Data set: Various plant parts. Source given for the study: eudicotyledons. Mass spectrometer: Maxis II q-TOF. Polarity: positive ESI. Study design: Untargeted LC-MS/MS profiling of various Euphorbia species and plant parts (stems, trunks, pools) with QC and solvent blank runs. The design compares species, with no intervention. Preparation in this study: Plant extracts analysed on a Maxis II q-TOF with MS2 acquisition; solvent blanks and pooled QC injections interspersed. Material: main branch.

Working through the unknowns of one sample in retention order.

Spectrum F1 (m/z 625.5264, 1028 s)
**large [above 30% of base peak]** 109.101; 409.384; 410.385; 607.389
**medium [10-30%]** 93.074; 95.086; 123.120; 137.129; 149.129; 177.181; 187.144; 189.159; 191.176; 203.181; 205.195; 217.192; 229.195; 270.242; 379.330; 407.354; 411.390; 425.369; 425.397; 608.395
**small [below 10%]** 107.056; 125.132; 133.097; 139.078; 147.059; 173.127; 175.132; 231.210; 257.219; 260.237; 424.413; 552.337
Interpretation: Ion formula probably C37H70NO6+. What was isolated is the M+1 isotope of that ion.

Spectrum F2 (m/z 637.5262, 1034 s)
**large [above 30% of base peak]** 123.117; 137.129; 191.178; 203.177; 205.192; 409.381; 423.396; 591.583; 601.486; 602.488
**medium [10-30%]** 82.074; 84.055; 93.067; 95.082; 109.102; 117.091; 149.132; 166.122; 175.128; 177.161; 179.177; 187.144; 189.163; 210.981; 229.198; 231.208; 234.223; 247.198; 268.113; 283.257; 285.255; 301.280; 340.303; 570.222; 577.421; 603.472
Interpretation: By mass alone: 123.117 C9H15+, 109.102 C8H13+.

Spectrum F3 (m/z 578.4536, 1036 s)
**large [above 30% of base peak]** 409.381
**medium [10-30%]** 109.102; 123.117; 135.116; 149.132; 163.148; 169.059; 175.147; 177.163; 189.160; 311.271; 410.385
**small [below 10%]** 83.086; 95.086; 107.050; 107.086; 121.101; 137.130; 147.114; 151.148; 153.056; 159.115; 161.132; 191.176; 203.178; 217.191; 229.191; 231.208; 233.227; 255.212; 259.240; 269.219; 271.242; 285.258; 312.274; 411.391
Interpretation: C38H60NO3+; most likely C38H56O3 as [M+NH4]+. No structure assigned. Estimated probability 0.76.
Annotated peaks: 83.086: C6H11+; 95.086: C7H11+; 107.050: C7H7O+; 107.086: C8H11+; 109.102: C8H13+; 121.101: C9H13+; 123.117: C9H15+; 135.116: C10H15+; 149.132: C11H17+; 151.148: C11H19+; 153.056: C8H9O3+; 159.115: C12H15+; 161.132: C12H17+; 163.148: C12H19+; 175.147: C13H19+; 177.163: C13H21+; 203.178: C15H23+; 231.208: C17H27+; 233.227: C17H29+; 255.212: C19H27+; 271.242: C20H31+; 285.258: C21H33+; 311.271: C23H35+; 409.381: C30H49+

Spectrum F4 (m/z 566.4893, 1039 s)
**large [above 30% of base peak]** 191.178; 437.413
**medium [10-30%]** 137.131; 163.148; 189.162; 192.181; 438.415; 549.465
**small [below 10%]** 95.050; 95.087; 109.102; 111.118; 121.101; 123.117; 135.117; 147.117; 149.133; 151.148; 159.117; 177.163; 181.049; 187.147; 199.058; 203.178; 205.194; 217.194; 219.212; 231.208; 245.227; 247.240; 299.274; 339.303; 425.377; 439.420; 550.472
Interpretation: Candidate ion formulas, none certain: C33H64N3O4+ (95% of fragment height). Under C33H64N3O4+: fragments: 549.465 C33H61N2O4+, 339.303 C20H39N2O2+, 299.274 C22H35+, 245.227 C18H29+, 217.194 C16H25+, 205.194 C15H25+, 203.178 C15H23+, 191.178 C14H23+, 189.162 C14H21+, 187.147 C14H19+, 181.049 C9H9O4+, 177.163 C13H21+, 163.148 C12H19+, 149.133 C11H17+, 137.131 C10H17+, 135.117 C10H15+, 123.117 C9H15+, 121.101 C9H13+, 109.102 C8H13+, 95.087 C7H11+. Mass differences fit NH3 to 549.465.

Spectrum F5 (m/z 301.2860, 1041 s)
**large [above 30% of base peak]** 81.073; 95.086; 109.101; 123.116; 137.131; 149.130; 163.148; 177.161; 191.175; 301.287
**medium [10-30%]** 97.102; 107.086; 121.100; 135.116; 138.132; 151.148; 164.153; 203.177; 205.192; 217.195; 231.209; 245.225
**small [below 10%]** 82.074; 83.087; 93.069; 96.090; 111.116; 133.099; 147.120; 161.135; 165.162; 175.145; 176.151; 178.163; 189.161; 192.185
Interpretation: Ion formula probably C22H37+. Estimated probability 0.79.
Annotated peaks: 83.087: C6H11+; 93.069: C7H9+; 95.086: C7H11+; 97.102: C7H13+; 107.086: C8H11+; 109.101: C8H13+; 111.116: C8H15+; 121.100: C9H13+; 123.116: C9H15+; 135.116: C10H15+; 137.131: C10H17+; 151.148: C11H19+; 163.148: C12H19+; 165.162: C12H21+; 177.161: C13H21+; 205.192: C15H25+ (C7H12 lost); 217.195: C16H25+ (C6H12 lost); 231.209: C17H27+ (C5H10 lost); 245.225: C18H29+ (C4H8 lost); 301.287: C22H37+ (precursor)

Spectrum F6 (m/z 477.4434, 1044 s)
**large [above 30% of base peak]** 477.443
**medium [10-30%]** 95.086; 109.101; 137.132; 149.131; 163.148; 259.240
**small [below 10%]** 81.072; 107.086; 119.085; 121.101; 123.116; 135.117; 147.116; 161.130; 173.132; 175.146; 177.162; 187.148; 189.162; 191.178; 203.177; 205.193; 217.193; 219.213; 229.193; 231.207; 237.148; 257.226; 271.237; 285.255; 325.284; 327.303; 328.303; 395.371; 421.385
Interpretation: Ion formula probably C30H57N2O2+. Another ion of the same compound would help confirm this. Estimated probability 0.64.
Annotated peaks: 95.086: C7H11+; 107.086: C8H11+; 109.101: C8H13+; 119.085: C9H11+; 121.101: C9H13+; 123.116: C9H15+; 135.117: C10H15+; 137.132: C10H17+; 147.116: C11H15+; 149.131: C11H17+; 163.148: C12H19+; 173.132: C13H17+; 175.146: C13H19+; 177.162: C13H21+; 187.148: C14H19+; 189.162: C14H21+; 191.178: C14H23+; 205.193: C15H25+; 231.207: C12H27N2O2+; 257.226: C19H29+; 271.237: C15H31N2O2+; 285.255: C16H33N2O2+; 325.284: C19H37N2O2+; 327.303: C19H39N2O2+; 395.371: C29H47+ (CH10N2O2 lost); 477.443: C30H57N2O2+ (precursor)

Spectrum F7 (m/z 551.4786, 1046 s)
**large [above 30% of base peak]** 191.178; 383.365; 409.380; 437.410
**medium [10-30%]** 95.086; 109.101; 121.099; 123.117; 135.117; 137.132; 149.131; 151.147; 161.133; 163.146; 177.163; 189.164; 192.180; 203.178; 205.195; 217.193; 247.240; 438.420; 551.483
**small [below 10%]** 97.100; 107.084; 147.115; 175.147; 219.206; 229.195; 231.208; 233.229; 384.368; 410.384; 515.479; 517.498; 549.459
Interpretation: Candidate ion formulas, none certain: C38H63O2+ (92% of fragment height). By mass alone: 135.117 C10H15+, 97.100 C7H13+, 95.086 C7H11+.

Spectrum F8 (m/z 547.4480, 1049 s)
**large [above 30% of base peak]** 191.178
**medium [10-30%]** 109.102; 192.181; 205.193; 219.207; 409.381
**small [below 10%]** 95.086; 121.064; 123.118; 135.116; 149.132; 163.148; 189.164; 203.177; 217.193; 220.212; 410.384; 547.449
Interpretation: By mass alone: 163.148 C12H19+, 123.118 C9H15+, 109.102 C8H13+, 95.086 C7H11+.
